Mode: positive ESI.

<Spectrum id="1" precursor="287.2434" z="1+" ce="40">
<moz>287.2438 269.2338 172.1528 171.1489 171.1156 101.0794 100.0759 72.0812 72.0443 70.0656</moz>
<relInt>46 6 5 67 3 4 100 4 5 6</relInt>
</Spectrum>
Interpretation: Likely N1,N12-Diacetylspermine, CC(=O)NCCCNCCCCNCCCNC(C)=O (C14H30N4O2, [M+H]+). Likely class: Carboximidic acids and derivatives. Estimated probability 0.73. RT = 0.6 min.
Ranked candidates for C14H30N4O2 [M+H]+: N1,N12-Diacetylspermine, CC(=O)NCCCNCCCCNCCCNC(C)=O 0.73 | not listed 0.27
Assigned peaks: m/z 70.0656 C4H8N+ | m/z 72.0443 C3H6NO+ | m/z 72.0812 C4H10N+ | m/z 100.0759 C5H10NO+ | m/z 171.1489 C9H19N2O+ | m/z 269.2338 C14H29N4O+ | m/z 287.2438 precursor

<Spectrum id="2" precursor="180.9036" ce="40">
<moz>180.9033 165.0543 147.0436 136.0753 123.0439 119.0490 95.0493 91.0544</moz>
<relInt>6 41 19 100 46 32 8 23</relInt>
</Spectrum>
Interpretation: Reads as inorganic or metal-containing ion. This scan alone may not settle the call. Estimated probability 0.78. RT = 0.6 min

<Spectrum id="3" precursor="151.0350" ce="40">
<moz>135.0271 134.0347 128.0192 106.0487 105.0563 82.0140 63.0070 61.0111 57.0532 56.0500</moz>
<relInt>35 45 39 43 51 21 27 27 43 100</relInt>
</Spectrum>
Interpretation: Reads as magnesium adduct ion (MgC5H7N2O2+). This scan alone may not settle the call. Estimated probability 0.77. The spectrum may be mixed. RT = 0.6 min

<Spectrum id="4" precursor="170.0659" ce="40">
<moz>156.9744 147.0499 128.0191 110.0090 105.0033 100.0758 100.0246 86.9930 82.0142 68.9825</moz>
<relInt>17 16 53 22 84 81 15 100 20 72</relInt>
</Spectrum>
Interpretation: Reads as magnesium adduct ion (MgC6H12NO3+). Estimated probability 0.58. RT = 0.6 min

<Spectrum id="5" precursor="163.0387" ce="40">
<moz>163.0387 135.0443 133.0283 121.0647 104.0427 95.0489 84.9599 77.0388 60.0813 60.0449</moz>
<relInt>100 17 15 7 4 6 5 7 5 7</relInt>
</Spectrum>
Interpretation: Ion formula C9H7O3+; adduct and structure open. RT = 0.6 min

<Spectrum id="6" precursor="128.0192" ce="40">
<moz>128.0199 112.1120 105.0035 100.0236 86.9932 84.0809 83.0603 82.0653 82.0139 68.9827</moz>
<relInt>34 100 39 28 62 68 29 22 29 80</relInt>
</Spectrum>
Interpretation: Reads as magnesium adduct ion (MgC3H6NO3+). Estimated probability 0.62. RT = 0.6 min

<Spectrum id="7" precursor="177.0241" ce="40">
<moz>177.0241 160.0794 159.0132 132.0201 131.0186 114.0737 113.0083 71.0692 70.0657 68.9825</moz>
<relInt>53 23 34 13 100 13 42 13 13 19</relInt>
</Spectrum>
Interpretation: Reads as magnesium adduct ion (MgC4H9O6+). Estimated probability 0.69. The spectrum may be mixed. RT = 0.6 min

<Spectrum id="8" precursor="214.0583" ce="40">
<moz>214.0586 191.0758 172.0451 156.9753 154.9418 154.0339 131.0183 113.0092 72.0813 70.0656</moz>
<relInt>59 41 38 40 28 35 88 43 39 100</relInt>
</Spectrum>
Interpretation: Ion formula C6H13KN3O3+; adduct and structure open. Another ion of the same compound would help confirm this. Much of the strong signal is not assigned to this ion. RT = 0.6 min

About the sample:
Organism or sample type: Homo sapiens
Acquired on: Thermo Orbitrap Exploris 120
Method: positive ion mode, C18
Material: whole blood
Run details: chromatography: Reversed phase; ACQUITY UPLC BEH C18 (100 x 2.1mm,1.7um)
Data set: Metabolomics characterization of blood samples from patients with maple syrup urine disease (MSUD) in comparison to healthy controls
